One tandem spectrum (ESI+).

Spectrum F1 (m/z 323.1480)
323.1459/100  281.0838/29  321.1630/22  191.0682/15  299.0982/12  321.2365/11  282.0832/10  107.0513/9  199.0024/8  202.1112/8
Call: Ion formula probably C15H24NaO6+. This scan alone may not settle the call. Retention time: 860 s.

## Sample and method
Acquired on: maXis 4G
Sample metadata: run type: blank; method: maXis 4G LC-MS
Dataset: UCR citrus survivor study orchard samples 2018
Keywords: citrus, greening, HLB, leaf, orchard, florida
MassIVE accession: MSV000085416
